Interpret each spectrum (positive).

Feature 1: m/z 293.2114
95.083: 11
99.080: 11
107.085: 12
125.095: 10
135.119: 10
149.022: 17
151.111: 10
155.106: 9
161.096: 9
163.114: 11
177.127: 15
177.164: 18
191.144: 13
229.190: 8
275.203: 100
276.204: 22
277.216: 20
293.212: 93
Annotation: The ion is C18H29O3+. Elutes at 5.1 min.

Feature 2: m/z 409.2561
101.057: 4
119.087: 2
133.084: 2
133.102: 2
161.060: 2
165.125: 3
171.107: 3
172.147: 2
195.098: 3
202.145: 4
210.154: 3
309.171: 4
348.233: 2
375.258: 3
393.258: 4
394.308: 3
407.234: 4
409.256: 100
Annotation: Best ion formula, uncertain: C21H38NaO6+. This ion alone may not settle the call. Elutes at 5.2 min.

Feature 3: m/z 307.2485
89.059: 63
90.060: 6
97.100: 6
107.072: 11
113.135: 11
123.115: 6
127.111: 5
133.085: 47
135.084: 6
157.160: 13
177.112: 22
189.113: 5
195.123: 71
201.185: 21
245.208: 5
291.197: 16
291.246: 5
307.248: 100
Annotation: Tentatively CCCCCCCCOCCOCCOCCOCCO (C16H34O5, [M+H]+). Class: Organooxygen compounds. Elutes at 5.4 min.
Peak assignments: m/z 307.248 C16H35O5+ (precursor); m/z 201.185 C12H25O2+; m/z 195.123 C8H19O5+; m/z 177.112 C8H17O4+; m/z 157.160 C10H21O+; m/z 133.085 C6H13O3+; m/z 127.111 C8H15O+; m/z 89.059 C4H9O2+
Candidates for C16H34O5 [M+H]+, with the chance of each: CCCCCCCCOCCOCCOCCOCCO (0.55); something else (0.45)

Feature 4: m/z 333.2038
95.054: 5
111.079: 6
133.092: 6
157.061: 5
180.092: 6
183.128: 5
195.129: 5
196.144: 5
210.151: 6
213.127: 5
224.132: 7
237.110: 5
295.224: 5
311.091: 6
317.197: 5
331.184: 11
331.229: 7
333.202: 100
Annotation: The ion is C18H30NaO4+. This ion alone may not settle the call. Elutes at 5.2 min.

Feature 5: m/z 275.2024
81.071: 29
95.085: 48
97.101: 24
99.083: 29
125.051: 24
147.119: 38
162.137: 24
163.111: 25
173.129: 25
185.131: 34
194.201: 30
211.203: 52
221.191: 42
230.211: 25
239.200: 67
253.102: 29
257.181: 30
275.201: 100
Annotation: The ion is C18H27O2+. This scan alone may not settle the call. Much of the strong signal is not assigned to this ion. Elutes at 5.3 min.

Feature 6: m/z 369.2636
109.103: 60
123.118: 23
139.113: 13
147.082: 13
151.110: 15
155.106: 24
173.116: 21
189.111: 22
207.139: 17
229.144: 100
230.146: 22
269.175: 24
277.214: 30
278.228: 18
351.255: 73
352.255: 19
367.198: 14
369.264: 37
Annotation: Best ion formula, uncertain: C21H37O5+. This scan alone may not settle the call. Elutes at 5.2 min.

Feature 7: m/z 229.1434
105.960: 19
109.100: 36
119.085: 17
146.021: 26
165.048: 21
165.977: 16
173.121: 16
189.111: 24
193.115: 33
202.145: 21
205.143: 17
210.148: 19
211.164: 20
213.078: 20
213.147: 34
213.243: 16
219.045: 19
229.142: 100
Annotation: Best ion formula, uncertain: C12H21O4+. Much of the strong signal is not assigned to this ion. Elutes at 5.2 min.

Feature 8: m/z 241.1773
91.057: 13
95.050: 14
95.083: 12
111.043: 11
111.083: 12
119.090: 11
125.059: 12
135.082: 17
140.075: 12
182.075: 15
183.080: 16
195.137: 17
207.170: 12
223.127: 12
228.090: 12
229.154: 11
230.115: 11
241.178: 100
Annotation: Best ion formula, uncertain: C12H26NaO3+. This scan alone may not settle the call. Much of the strong signal is not assigned to this ion. Elutes at 5.3 min.

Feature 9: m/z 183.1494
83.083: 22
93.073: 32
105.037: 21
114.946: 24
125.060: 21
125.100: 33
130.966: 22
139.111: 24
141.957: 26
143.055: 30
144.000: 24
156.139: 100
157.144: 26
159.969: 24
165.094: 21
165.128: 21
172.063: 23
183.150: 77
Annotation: Best ion formula, uncertain: C10H19N2O+. Much of the strong signal is not assigned to this ion. Elutes at 5.2 min.

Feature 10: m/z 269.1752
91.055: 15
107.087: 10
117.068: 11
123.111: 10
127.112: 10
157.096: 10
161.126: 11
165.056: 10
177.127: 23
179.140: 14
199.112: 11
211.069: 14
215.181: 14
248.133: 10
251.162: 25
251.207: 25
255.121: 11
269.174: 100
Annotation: Ion C15H25O4+, likely [M+H]+ of C15H24O4; structure open. Elutes at 5.2 min.

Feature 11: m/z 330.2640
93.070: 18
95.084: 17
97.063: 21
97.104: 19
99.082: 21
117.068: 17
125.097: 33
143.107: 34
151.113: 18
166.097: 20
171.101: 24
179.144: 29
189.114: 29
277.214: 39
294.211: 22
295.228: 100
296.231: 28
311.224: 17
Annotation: Best ion formula, uncertain: C18H36NO4+. Elutes at 5.3 min.

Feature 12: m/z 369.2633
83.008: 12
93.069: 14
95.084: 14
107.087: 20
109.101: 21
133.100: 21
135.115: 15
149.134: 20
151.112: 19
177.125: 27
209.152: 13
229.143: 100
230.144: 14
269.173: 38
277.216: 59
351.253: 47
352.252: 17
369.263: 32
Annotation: Best ion formula, uncertain: C21H37O5+. This scan alone may not settle the call. Elutes at 5.2 min.

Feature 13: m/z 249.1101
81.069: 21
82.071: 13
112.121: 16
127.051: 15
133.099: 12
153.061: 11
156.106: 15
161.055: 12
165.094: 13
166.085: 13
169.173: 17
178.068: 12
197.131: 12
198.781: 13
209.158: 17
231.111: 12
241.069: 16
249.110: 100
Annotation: Best ion formula, uncertain: C12H18NaO4+. Much of the strong signal is not assigned to this ion. Elutes at 5.4 min.

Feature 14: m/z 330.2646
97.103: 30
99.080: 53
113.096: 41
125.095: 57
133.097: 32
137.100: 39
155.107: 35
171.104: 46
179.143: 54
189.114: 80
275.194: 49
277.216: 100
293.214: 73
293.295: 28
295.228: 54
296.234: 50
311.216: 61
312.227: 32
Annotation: The ion is C18H36NO4+. Elutes at 5.3 min.

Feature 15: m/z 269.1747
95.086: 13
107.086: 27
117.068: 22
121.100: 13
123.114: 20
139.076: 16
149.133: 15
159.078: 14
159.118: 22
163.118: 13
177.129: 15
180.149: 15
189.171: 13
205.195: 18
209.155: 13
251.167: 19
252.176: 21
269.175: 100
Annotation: The ion is C15H25O4+. This scan alone may not settle the call. Elutes at 5.2 min.

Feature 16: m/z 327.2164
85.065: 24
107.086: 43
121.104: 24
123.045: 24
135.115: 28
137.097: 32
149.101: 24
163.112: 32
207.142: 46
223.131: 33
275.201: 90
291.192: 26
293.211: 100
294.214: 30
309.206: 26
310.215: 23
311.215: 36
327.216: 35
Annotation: Best ion formula, uncertain: C18H31O5+. Elutes at 5.4 min.

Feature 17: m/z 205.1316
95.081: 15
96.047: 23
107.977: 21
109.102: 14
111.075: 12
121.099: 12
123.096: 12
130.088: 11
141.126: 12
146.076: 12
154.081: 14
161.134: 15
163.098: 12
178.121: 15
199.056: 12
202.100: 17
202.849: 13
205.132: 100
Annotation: Best ion formula, uncertain: C10H18N2NaO+. This ion alone may not settle the call. Elutes at 5.3 min.

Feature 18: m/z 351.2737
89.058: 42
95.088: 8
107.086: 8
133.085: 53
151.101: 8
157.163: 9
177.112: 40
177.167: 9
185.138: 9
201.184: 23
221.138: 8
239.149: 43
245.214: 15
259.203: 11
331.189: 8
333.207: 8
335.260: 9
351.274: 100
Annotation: Best ion formula, uncertain: C18H39O6+. This scan alone may not settle the call. Elutes at 5.5 min.

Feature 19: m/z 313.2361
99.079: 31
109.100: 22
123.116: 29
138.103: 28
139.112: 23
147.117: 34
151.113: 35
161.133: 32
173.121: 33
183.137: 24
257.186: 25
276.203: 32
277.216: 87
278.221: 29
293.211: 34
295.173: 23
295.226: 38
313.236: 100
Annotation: Best ion formula, uncertain: C18H33O4+. Elutes at 5.4 min.

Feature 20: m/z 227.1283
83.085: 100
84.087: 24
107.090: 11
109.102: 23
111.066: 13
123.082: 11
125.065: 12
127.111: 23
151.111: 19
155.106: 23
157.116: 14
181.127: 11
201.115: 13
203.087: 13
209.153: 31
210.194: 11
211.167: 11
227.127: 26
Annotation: Ion C12H19O4+, likely [M+H]+ of C12H18O4; structure open. Elutes at 5.4 min.

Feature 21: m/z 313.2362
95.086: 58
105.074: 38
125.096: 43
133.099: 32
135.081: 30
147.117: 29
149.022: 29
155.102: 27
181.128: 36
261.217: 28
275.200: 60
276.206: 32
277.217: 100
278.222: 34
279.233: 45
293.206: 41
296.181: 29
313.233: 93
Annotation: By mass alone: 95.086 C7H11+. Tentative formulas, best first: C18H33O4+ 0.12. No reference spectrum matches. Elutes at 5.4 min.

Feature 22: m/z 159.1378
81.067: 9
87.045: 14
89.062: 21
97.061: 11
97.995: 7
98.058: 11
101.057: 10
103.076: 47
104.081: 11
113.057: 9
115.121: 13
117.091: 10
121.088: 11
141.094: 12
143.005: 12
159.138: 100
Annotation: Ion C9H19O2+, likely [M+H]+ of C9H18O2; structure open. Elutes at 5.4 min.

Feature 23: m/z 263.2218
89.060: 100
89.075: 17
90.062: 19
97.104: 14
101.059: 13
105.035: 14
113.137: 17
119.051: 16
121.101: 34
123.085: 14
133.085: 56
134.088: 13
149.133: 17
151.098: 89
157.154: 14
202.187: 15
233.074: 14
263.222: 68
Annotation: Ion C14H31O4+, likely [M+H]+ of C14H30O4; structure open. Much of the strong signal is not assigned to this ion. Elutes at 5.4 min.

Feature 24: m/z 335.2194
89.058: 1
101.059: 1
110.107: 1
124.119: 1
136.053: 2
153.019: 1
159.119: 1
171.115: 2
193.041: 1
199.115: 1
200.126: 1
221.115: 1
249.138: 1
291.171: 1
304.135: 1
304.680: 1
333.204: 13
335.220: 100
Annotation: Ion C18H32NaO4+, likely [M+Na]+ of C18H32O4; structure open. Elutes at 5.3 min.

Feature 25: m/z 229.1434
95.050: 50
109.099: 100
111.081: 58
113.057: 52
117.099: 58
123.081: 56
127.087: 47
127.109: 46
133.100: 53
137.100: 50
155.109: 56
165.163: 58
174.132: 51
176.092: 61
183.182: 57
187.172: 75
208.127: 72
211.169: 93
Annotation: By mass alone: 111.081 C7H11O+, 95.050 C6H7O+. Formula: undetermined. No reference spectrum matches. Elutes at 5.3 min.

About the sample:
Listed for the study as a whole: Homo sapiens, environmental samples
Mass spectrometer: maXis
Preparation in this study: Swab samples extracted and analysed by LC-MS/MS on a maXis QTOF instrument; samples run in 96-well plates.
Sample: material: house wall surface
Project: Amazon skin and environmental samples
Accession: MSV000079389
